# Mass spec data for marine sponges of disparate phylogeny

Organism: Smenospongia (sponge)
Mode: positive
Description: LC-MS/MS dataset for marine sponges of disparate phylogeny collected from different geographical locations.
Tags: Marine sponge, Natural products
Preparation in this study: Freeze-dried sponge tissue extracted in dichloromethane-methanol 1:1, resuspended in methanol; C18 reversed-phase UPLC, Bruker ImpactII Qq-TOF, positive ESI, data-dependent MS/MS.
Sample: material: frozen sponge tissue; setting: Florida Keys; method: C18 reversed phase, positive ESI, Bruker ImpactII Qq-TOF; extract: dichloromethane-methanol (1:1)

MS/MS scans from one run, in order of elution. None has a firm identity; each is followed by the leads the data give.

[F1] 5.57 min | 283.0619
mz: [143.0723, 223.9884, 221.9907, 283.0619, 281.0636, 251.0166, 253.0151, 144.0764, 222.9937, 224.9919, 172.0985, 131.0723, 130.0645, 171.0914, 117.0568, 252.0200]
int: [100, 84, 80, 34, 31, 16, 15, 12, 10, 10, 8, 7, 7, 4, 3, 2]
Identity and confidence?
Best ion formula, uncertain: C13H18BrN2+. The selected precursor is its M+2 isotope peak. Confidence 0.72.

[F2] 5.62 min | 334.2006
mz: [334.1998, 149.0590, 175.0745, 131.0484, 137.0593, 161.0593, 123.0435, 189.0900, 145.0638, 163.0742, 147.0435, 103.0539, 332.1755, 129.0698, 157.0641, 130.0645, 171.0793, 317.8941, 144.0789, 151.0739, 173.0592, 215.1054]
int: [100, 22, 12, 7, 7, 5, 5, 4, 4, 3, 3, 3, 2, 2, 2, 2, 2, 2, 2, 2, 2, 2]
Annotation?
C19H28NO4+; most likely C19H27NO4 as [M+H]+. No structure assigned. Confidence 0.78.
Peaks:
  103.0539 C8H7+
  123.0435 C7H7O2+
  129.0698 C10H9+
  130.0645 C9H8N+
  131.0484 C9H7O+
  137.0593 C8H9O2+ (loss of C11H19NO2)
  145.0638 C10H9O+ (loss of C9H19NO3)
  147.0435 C9H7O2+ (loss of C10H21NO2)
  149.0590 C9H9O2+ (loss of C10H19NO2)
  157.0641 C11H9O+ (loss of C8H19NO3)
  161.0593 C10H9O2+ (loss of C9H19NO2)
  163.0742 C10H11O2+ (loss of C9H17NO2)
  171.0793 C12H11O+ (loss of C7H17NO3)
  173.0592 C11H9O2+ (loss of C8H19NO2)
  175.0745 C11H11O2+ (loss of C8H17NO2)
  189.0900 C12H13O2+ (loss of C7H15NO2)
  215.1054 C14H15O2+ (loss of C5H13NO2)
  334.1998 precursor

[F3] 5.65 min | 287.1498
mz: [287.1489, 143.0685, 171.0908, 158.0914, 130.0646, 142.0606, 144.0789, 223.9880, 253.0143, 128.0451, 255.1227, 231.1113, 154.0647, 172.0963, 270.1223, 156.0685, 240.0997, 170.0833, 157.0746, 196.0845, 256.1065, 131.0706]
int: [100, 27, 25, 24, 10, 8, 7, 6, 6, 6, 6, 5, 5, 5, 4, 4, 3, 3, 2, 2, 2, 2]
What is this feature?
Mass differences fit NH3 to 270.1223, CH4O to 255.1227. Tentative formulas, best first: C15H19N4O2+ 0.93. Top candidate: [M+H]+ of C15H18N4O2. Under C15H19N4O2+: assigned ions: 270.1223 C15H16N3O2+, 256.1065 C14H14N3O2+, 255.1227 C14H15N4O+, 231.1113 C13H15N2O2+, 171.0908 C11H11N2+, 158.0914 C6H12N3O2+, 157.0746 C10H9N2+, 154.0647 C11H8N+, 142.0606 C5H8N3O2+, 130.0646 C9H8N+, 128.0451 C4H6N3O2+.

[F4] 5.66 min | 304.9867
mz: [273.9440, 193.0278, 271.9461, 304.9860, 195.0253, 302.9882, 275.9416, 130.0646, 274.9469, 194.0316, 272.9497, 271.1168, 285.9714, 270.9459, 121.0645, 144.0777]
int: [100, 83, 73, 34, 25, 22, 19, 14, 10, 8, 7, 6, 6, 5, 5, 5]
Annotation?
Mass differences fit CH5N to 273.9440.

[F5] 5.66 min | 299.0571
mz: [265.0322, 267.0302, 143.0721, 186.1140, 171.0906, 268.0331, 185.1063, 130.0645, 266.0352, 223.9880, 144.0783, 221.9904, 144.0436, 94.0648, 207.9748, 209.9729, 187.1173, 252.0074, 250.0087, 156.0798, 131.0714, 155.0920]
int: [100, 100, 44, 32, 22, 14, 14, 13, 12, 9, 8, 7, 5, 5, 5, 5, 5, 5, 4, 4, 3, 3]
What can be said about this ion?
Best ion formula, uncertain: C13H18BrN2O+. The selected precursor is its M+2 isotope peak. Confidence 0.63.

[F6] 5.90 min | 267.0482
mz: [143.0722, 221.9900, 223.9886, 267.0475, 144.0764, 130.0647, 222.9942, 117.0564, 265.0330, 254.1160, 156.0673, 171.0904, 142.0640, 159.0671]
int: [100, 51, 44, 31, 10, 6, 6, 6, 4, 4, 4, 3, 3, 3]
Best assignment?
Tentatively 5-Bromo-DMT, CN(C)CCc1c[nH]c2ccc(Br)cc12 or a related isomer (C12H15BrN2, [M+H]+). Likely class: Indoles and derivatives. Confidence 0.51.
Candidates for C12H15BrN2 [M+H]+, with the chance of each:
  5-Bromo-DMT, CN(C)CCc1c[nH]c2ccc(Br)cc12: 37%
  2-(6-bromo-1H-indol-3-yl)-N,N-dimethylethanamine, CN(C)CCc1c[nH]c2cc(Br)ccc12: 7%
  2-(4-bromo-1H-indol-3-yl)-N,N-dimethylethanamine, CN(C)CCc1c[nH]c2cccc(Br)c12: 3%
  something else: 53%
Peaks:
  130.0647 C9H8N+ (loss of C3H8BrN)
  143.0722 C10H9N+•
  221.9900 C10H9BrN+ (loss of C2H7N)
  267.0475 precursor

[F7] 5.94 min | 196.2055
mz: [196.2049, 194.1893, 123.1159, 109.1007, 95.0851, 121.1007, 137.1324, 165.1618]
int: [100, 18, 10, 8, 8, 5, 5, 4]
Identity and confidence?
The ion is C13H26N+. Confidence 0.99.
Peaks:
  95.0851 C7H11+ (loss of C6H15N)
  109.1007 C8H13+ (loss of C5H13N)
  123.1159 C9H15+ (loss of C4H11N)
  137.1324 C10H17+ (loss of C3H9N)
  196.2049 precursor

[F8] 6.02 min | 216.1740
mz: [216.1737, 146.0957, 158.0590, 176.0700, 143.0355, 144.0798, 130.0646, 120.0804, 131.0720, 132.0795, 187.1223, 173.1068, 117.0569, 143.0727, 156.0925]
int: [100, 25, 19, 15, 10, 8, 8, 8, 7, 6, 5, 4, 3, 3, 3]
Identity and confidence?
C15H22N+; most likely C15H21N as [M+H]+. No structure assigned. Confidence 0.74.
Peaks:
  117.0569 C8H7N+•
  120.0804 C8H10N+ (loss of C7H12)
  130.0646 C9H8N+ (loss of C6H14)
  131.0720 C9H9N+•
  132.0795 C9H10N+ (loss of C6H12)
  144.0798 C10H10N+ (loss of C5H12)
  146.0957 C10H12N+ (loss of C5H10)
  156.0925 C12H12+•
  216.1737 precursor

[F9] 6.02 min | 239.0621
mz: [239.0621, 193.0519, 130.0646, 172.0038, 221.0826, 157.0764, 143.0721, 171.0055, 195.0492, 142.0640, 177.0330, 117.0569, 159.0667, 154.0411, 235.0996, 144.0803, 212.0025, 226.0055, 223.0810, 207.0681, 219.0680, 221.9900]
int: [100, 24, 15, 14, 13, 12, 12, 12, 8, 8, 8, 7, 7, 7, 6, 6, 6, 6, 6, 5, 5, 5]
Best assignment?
No confident match or formula.

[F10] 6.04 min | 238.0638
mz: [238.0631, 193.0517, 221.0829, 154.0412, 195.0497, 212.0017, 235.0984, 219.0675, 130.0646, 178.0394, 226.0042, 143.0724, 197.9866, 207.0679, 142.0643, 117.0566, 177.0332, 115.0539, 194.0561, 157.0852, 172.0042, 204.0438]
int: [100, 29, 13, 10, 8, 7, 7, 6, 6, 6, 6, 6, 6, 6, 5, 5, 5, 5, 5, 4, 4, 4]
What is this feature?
Low-mass fragments fit 130.0646 C9H8N+, 115.0539 C9H7+. Commonly read as 130.0646 (indole methylene), though other structures fit.

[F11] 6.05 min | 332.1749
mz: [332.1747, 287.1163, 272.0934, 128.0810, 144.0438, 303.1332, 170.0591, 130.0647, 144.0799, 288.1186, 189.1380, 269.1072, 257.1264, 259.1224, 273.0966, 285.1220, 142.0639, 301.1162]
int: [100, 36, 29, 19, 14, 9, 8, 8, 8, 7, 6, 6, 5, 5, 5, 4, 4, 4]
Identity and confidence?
Best ion formula, uncertain: C21H22N3O+. Confidence 0.58.
Peaks:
  128.0810 C5H10N3O+
  130.0647 C9H8N+
  142.0639 C10H8N+ (loss of C11H14N2O)
  144.0438 C9H6NO+ (loss of C12H16N2)
  144.0799 C10H10N+ (loss of C11H12N2O)
  170.0591 C11H8NO+ (loss of C10H14N2)
  189.1380 C12H17N2+ (loss of C9H5NO)
  259.1224 C18H15N2+ (loss of C3H7NO)
  269.1072 C19H13N2+ (loss of C2H9NO)
  272.0934 C18H12N2O+•
  287.1163 C19H15N2O+ (loss of C2H7N)
  332.1747 precursor

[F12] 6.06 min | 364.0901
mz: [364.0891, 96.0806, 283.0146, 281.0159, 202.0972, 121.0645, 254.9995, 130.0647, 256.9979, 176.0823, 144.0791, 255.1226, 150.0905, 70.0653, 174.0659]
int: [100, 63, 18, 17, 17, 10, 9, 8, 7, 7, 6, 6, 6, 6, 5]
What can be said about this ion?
Low-mass fragments fit 130.0647 C9H8N+, 96.0806 C6H10N+, 70.0653 C4H8N+. Tentative formulas, best first: C12H19N3O8P+ 0.36.

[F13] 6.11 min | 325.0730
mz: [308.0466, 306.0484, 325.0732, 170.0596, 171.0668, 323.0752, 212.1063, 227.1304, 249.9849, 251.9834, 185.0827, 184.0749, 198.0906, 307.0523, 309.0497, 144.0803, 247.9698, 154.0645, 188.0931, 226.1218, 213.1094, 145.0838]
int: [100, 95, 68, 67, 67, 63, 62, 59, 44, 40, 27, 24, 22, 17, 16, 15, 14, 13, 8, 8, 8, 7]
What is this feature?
Mass differences fit NH3 to 308.0466. Low-mass fragments fit 144.0803 C10H10N+.

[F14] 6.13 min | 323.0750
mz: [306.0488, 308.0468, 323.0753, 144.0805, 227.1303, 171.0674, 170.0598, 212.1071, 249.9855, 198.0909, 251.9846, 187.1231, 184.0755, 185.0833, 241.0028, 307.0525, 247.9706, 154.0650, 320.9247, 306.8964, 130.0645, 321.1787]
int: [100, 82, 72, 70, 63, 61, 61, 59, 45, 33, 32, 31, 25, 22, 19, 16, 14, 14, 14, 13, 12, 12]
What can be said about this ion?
Mass differences fit NH3 to 306.0488. Low-mass fragments fit 144.0805 C10H10N+.

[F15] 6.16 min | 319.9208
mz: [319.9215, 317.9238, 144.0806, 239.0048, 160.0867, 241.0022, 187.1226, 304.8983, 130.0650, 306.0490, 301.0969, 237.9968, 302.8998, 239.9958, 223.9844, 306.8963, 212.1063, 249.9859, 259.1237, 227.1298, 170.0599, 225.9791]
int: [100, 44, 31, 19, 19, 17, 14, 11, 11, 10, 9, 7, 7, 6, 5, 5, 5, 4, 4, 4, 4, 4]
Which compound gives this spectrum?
No annotation.
